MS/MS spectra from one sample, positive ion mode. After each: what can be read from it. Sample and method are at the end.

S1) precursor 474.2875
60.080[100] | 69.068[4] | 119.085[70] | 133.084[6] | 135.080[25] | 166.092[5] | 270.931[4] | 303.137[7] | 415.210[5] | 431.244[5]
No formula scored well. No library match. Eluted at 14.4 min.

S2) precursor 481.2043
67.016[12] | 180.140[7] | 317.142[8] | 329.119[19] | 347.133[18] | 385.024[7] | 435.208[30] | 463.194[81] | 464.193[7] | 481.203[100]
Losses from the precursor: H2O to 463.194. No formula scored well. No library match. Eluted at 14.4 min.

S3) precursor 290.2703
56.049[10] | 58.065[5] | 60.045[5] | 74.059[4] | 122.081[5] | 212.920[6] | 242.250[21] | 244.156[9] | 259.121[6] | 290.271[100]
Best ion formula, uncertain: C16H36NO3+. Eluted at 14.4 min.

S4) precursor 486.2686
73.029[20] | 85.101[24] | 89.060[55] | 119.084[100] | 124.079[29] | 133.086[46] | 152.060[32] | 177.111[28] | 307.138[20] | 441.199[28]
No formula scored well. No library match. Eluted at 14.4 min.

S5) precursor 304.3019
58.064[11] C3H8N+ | 83.088[3] | 91.054[37] C7H7+ | 136.110[3] | 140.032[4] | 162.076[3] | 196.910[3] | 199.137[3] | 212.238[33] C14H30N+ loss of C7H8 | 304.301[100] C21H38N+ precursor
Ion formula C21H38N+; adduct and structure open. Likely class: Benzene and substituted derivatives. This scan alone may not settle the call. Confidence 0.97. Eluted at 14.4 min.

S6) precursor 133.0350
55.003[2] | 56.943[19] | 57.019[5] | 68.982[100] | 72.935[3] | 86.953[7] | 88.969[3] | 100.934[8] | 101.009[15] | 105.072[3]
Likely magnesium adduct ion: MgC3H9O4+. Confidence 0.74. Eluted at 14.5 min.

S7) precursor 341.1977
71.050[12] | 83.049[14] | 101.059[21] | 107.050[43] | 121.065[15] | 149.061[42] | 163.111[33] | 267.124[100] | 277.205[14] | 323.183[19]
No formula scored well. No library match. Eluted at 14.5 min.

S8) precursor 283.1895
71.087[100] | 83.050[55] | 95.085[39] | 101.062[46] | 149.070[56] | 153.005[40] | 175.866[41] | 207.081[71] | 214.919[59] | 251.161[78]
No formula scored well. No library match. Eluted at 14.5 min.

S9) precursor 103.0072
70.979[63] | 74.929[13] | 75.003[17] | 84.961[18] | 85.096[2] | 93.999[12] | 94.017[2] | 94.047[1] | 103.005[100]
Reads as inorganic or metal-containing ion. Confidence 0.80. Eluted at 14.7 min.

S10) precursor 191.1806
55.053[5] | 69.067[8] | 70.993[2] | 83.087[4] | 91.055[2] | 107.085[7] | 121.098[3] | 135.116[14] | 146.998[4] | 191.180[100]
Best ion formula, uncertain: C14H23+. Eluted at 14.7 min.

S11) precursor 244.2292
55.054[6] C4H7+ loss of C10H23NO2 | 124.078[7] | 135.119[11] | 149.135[6] | 151.146[10] | 153.129[20] | 160.052[9] | 191.181[87] C14H23+ loss of 2 H2O + NH3 | 208.201[6] | 244.228[100] C14H30NO2+ precursor
Best ion formula, uncertain: C14H30NO2+. Another ion of the same compound would help confirm this. Confidence 0.84. Eluted at 14.8 min.

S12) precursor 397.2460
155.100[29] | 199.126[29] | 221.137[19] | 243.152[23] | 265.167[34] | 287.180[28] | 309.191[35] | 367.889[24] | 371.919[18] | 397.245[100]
The ion at 199.126 would be the monomer if this is a proton-bound dimer. No formula scored well. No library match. Eluted at 14.8 min.

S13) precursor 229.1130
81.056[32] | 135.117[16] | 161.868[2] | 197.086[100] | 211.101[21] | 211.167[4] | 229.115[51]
Losses from the precursor: H2O to 211.101, CH4O to 197.086. No formula scored well. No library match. Eluted at 14.9 min.

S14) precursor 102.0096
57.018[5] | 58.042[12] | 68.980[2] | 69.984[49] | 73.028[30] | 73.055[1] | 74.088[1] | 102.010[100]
Losses from the precursor: CH4O to 69.984. No formula scored well. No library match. Eluted at 14.9 min.

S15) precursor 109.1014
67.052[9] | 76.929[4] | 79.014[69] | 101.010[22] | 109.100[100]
Ion formula C8H13+; adduct and structure open. This scan alone may not settle the call. Eluted at 14.9 min.

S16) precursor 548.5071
57.070[16] C4H9+ | 107.049[79] C7H7O+ | 149.061[100] C9H9O2+ | 151.060[8] | 163.113[10] C11H15O+ | 167.071[37] C9H11O3+ | 279.142[8] | 419.353[7] C27H47O3+ loss of C8H19N | 517.130[8] | 527.958[8]
Likely Irganox 1076, CCCCCCCCCCCCCCCCCCOC(=O)CCc1cc(C(C)(C)C)c(O)c(C(C)(C)C)c1 or a close isomer (C35H62O3, [M+NH4]+). Likely class: Fatty Acyls. Confidence 0.87. Eluted at 15.1 min.
Chance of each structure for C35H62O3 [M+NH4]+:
Irganox 1076, CCCCCCCCCCCCCCCCCCOC(=O)CCc1cc(C(C)(C)C)c(O)c(C(C)(C)C)c1 34%
octadecyl 3-(2,3-ditert-butyl-4-hydroxyphenyl)propanoate, CCCCCCCCCCCCCCCCCCOC(=O)CCc1ccc(O)c(C(C)(C)C)c1C(C)(C)C 5%
none of these 61%

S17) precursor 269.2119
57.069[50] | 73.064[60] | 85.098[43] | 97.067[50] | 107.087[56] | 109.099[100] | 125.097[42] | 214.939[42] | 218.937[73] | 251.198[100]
Best ion formula, uncertain: C16H29O3+. Eluted at 15.1 min.

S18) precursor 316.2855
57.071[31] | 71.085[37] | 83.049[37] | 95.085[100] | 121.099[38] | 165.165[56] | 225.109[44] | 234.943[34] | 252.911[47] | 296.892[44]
Best ion formula, uncertain: C18H38NO3+. Eluted at 15.1 min.

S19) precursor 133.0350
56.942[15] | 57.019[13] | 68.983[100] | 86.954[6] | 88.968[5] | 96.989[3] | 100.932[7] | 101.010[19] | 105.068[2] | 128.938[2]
Likely magnesium adduct ion: MgC3H9O4+. Confidence 0.74. Eluted at 15.1 min.

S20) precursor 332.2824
83.085[46] C6H11+ | 93.070[24] C7H9+ | 95.086[65] C7H11+ | 107.085[33] | 119.086[48] C9H11+ | 121.104[50] | 135.118[100] C10H15+ loss of C8H23NO4 | 149.134[31] | 153.128[67] C10H17O+ loss of C8H21NO3 | 223.063[33]
Likely formula C18H34O4 ([M+NH4]+, ion C18H38NO4+). Confidence 0.84. Eluted at 15.1 min.
Chance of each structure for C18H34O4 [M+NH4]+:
CC(C)CC(C)(C#CC(C)(CC(C)C)OCCO)OCCO 28%
none of these 72%

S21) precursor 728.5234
86.095[30] | 89.061[13] | 133.086[14] | 146.982[100] C2H5NaO4P+ | 184.075[33] C12H10NO+ | 523.474[14] C33H63O4+ | 538.627[15] | 545.456[44] | 669.447[72] C35H67NaO8P+ loss of C3H9N | 728.521[79] C38H76NNaO8P+ precursor
Best ion formula, uncertain: C38H76NNaO8P+. Likely class: Glycerophospholipids. Confidence 0.86. Eluted at 15.1 min.

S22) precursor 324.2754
57.070[46] C4H9+ | 71.086[25] C5H11+ | 73.064[7] C4H9O+ | 89.059[100] C4H9O2+ | 93.032[5] | 122.061[4] | 133.087[27] C6H13O3+ loss of C10H25NO2 | 151.096[5] | 195.123[15] C8H19O5+ loss of C8H19N | 307.245[7]
[M+NH4]+ of C16H34O5; best candidate, uncertain: CCCCCCCCOCCOCCOCCOCCO. Confidence 0.62. Eluted at 15.2 min.
Chance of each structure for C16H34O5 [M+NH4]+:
CCCCCCCCOCCOCCOCCOCCO 62%
none of these 38%

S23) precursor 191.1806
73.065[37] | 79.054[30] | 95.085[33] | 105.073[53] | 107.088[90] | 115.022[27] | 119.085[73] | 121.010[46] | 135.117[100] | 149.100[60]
Ion formula C14H23+; adduct and structure open. Much of the strong signal is not assigned to this ion. Eluted at 15.2 min.

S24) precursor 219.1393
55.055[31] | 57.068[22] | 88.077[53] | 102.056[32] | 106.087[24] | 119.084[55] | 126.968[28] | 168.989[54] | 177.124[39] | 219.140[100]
Best ion formula, uncertain: C14H19O2+. Eluted at 15.3 min.

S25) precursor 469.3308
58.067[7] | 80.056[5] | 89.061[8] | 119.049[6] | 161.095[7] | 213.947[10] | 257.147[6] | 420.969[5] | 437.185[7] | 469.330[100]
Best ion formula, uncertain: C28H46NaO4+. The call may need more than this one scan. Eluted at 15.3 min.

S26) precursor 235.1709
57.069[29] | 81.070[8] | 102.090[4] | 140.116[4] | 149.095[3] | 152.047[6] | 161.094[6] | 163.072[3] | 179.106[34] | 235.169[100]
Ion formula C15H23O2+; adduct and structure open. This scan alone may not settle the call. Eluted at 15.3 min.

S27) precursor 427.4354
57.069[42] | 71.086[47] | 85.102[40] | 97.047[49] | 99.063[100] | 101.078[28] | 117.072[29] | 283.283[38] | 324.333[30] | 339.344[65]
No formula scored well. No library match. Eluted at 15.3 min.

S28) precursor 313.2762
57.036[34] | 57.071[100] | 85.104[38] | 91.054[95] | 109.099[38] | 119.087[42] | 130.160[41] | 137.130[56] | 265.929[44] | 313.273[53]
A weak lead: MG 16:0, C19H38O4, [M+H-H2O]+. Much of the strong signal is not assigned to this ion. Eluted at 15.3 min.

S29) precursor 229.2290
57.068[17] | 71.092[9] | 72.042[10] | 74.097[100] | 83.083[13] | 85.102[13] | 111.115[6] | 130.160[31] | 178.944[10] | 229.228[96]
Candidate ion formulas, none certain: C13H29N2O+, score 0.41. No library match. Eluted at 15.3 min.

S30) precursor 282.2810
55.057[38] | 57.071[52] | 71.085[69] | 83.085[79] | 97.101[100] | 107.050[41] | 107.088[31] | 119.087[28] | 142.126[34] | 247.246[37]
Ion formula C18H36NO+; adduct and structure open. Eluted at 15.3 min.

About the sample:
Organism: Mus musculus
MS platform: 6545 Q-TOF LC/MS
Study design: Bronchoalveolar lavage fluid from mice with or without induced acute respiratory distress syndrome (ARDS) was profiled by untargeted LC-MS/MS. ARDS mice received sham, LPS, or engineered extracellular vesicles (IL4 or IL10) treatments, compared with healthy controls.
Run details: latitude and longitude as deposited: 40.00 N, 83.02 W; extract: chloroform-methanol-water (1:3:1); material: bronchoalveolar lavage fluid; health: ARDS; treatment: ARDS, sham treatment
Data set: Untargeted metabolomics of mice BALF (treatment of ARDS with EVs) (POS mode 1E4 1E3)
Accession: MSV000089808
